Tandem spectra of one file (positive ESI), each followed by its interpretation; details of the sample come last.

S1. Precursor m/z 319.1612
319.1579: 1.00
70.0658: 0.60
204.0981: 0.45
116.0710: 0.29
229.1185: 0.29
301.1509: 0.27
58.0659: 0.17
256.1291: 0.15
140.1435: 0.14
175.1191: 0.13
Losses from the precursor: H2O to 301.1509. Low-mass fragments fit 140.1435 C9H18N+, 116.0710 C5H10NO2+. Formula: undetermined. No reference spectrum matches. It comes off at 16 s.

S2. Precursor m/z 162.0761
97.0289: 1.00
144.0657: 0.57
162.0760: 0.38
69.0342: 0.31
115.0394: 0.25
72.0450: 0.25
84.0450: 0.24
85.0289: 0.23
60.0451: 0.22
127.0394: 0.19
Tentatively Glucosamine, NC1C(O)OC(CO)C(O)C1O or a related isomer (C6H13NO5, [M+H-H2O]+). It comes off at 15 s.
Ranked candidates for C6H13NO5 [M+H-H2O]+: Glucosamine, NC1C(O)OC(CO)C(O)C1O: 0.35; 1-amino-3,4,5,6-tetrahydroxyhexan-2-one, NCC(=O)C(O)C(O)C(O)CO: 0.15; 3-amino-3-deoxy-glucopyranose, NC1C(O)C(O)OC(CO)C1O: 0.09; 2-amino-3,4,5,6-tetrahydroxyhexanal, NC(C=O)C(O)C(O)C(O)CO: 0.06; 4-amino-2-(hydroxymethyl)oxane-2,3,5-triol, NC1C(O)COC(O)(CO)C1O: 0.04; something else: 0.31
Annotated peaks: 60.0451 C2H6NO+; 69.0342 C4H5O+; 72.0450 C3H6NO+; 84.0450 C4H6NO+; 85.0289 C4H5O2+; 97.0289 C5H5O2+; 115.0394 C5H7O3+; 127.0394 C6H7O3+; 144.0657 C6H10NO3+; 162.0760 C6H12NO4+ (precursor)

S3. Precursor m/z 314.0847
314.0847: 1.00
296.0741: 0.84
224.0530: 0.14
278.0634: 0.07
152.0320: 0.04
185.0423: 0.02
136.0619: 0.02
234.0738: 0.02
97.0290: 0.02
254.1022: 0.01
Tentatively N-Fructosyl pyroglutamate, O=C(O)C1CCC(=O)N1CC1(O)OC(CO)C(O)C1O or a related isomer (C11H17NO8, [M+Na]+). It comes off at 18 s.
Ranked candidates for C11H17NO8 [M+Na]+: N-Fructosyl pyroglutamate, O=C(O)C1CCC(=O)N1CC1(O)OC(CO)C(O)C1O: 0.18; O=C(O)C1CCC(=O)N1CC1(O)OCC(O)C(O)C1O: 0.09; something else: 0.73
Annotated peaks: 152.0320 C5H7NNaO3+; 224.0530 C8H11NNaO5+; 296.0741 C11H15NNaO7+; 314.0847 C11H17NNaO8+ (precursor)

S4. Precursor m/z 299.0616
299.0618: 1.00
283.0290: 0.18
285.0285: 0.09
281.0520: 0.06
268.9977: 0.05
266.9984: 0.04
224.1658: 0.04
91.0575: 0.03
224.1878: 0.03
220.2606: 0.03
Likely metal adduct ion. It comes off at 13 s.

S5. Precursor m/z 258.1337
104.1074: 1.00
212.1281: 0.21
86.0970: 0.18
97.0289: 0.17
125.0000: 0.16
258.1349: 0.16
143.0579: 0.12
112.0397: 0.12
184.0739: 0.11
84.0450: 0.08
Ion formula C12H20NO5+; adduct and structure open. Class: Carboxylic acids and derivatives. This scan alone may not settle the call. It comes off at 20 s.
Annotated peaks: 84.0450 C4H6NO+; 86.0970 C5H12N+; 97.0289 C5H5O2+; 104.1074 C5H14NO+; 112.0397 C5H6NO2+; 184.0739 C9H12O4+•; 212.1281 C11H18NO3+; 258.1349 C12H20NO5+ (precursor)

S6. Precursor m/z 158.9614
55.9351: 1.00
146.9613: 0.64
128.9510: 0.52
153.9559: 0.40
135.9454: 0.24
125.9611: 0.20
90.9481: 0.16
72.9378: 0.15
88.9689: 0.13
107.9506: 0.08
Likely inorganic or metal-containing ion. It comes off at 4 s.

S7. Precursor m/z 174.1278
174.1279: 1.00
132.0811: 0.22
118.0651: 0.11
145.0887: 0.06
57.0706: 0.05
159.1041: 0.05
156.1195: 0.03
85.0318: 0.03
Likely 2,2,4-Trimethyl-1,2-dihydroquinoline, CC1=CC(C)(C)Nc2ccccc21 or a close isomer (C12H15N, [M+H]+). It comes off at 4 s.
Ranked candidates for C12H15N [M+H]+: 2,2,4-Trimethyl-1,2-dihydroquinoline, CC1=CC(C)(C)Nc2ccccc21: 0.48; something else: 0.52
Annotated peaks: 57.0706 C4H9+; 118.0651 C8H8N+; 132.0811 C9H10N+; 145.0887 C10H11N+•; 159.1041 C11H13N+•; 174.1279 C12H16N+ (precursor)

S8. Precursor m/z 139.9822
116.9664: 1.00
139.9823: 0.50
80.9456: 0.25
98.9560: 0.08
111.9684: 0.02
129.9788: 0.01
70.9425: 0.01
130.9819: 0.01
Likely inorganic or metal-containing ion. It comes off at 3 s.

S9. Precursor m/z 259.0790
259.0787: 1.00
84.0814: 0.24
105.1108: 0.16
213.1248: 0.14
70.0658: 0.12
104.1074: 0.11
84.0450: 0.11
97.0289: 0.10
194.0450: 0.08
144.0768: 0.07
Low-mass fragments fit 144.0768 C5H10N3O2+, 97.0289 C5H5O2+, 84.0814 C5H10N+, 84.0450 C4H6NO+. Formula: undetermined. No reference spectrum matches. It comes off at 18 s.

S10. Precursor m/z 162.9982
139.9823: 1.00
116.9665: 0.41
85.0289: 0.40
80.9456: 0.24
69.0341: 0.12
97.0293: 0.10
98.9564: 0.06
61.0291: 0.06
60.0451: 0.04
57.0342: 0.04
Likely inorganic or metal-containing ion. This scan alone may not settle the call. It comes off at 14 s.

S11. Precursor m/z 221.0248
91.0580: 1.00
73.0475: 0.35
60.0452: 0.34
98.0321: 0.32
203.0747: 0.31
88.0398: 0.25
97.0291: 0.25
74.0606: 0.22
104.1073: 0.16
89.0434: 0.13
Low-mass fragments fit 97.0291 C5H5O2+, 88.0398 C3H6NO2+, 74.0606 C3H8NO+. Formula: undetermined. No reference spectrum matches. It comes off at 18 s.

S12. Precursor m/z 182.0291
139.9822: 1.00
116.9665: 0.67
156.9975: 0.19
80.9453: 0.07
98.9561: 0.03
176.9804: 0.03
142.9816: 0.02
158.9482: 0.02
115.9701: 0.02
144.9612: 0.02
Likely inorganic or metal-containing ion. It comes off at 4 s.

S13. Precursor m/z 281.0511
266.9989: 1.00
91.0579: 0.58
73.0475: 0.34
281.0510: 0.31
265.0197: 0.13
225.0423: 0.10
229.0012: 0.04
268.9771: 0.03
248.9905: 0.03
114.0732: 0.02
Likely siloxane background ion. It comes off at 3 s.

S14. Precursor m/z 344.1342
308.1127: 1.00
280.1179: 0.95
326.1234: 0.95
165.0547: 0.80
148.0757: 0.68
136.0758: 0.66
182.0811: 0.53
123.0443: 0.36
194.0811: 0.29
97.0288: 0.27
Likely N-Fructosyl tyrosine, O=C(O)C(Cc1ccc(O)cc1)NCC1(O)OC(CO)C(O)C1O or a close isomer (C15H21NO8, [M+H]+). Class: Carboxylic acids and derivatives. It comes off at 20 s.
Ranked candidates for C15H21NO8 [M+H]+: N-(1-deoxy-fructopyranos-1-yl)-tyrosine betaine, O=C(O)C(Cc1ccc(O)cc1)NCC1(O)OCC(O)C(O)C1O: 0.18; N-Fructosyl tyrosine, O=C(O)C(Cc1ccc(O)cc1)NCC1(O)OC(CO)C(O)C1O: 0.17; O=C(O)C(Cc1ccc(O)cc1)NCC(=O)C(O)C(O)C(O)CO: 0.03; something else: 0.62
Annotated peaks: 97.0288 C5H5O2+; 123.0443 C7H7O2+; 136.0758 C8H10NO+; 148.0757 C9H10NO+; 165.0547 C9H9O3+; 182.0811 C9H12NO3+; 194.0811 C10H12NO3+; 280.1179 C14H18NO5+; 308.1127 C15H18NO6+; 326.1234 C15H20NO7+

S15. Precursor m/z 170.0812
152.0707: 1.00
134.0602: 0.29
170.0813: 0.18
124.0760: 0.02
Likely pyridoxine, Cc1ncc(CO)c(CO)c1O or a close isomer (C8H11NO3, [M+H]+). Class: Pyridines and derivatives. It comes off at 16 s.
Ranked candidates for C8H11NO3 [M+H]+: pyridoxine, Cc1ncc(CO)c(CO)c1O: 0.46; something else: 0.54
Annotated peaks: 134.0602 C8H8NO+; 152.0707 C8H10NO2+; 170.0813 C8H12NO3+ (precursor)

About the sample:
Organisms in the study include: Botrytis cinerea, Bacillus subtilis
Acquired on: Q Exactive HF
Study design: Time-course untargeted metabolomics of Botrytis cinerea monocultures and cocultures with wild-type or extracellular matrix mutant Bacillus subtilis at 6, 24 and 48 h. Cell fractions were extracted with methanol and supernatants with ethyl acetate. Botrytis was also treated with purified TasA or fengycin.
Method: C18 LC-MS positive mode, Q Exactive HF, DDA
Project: Botrytis-Bacillus - Interaction
Keywords: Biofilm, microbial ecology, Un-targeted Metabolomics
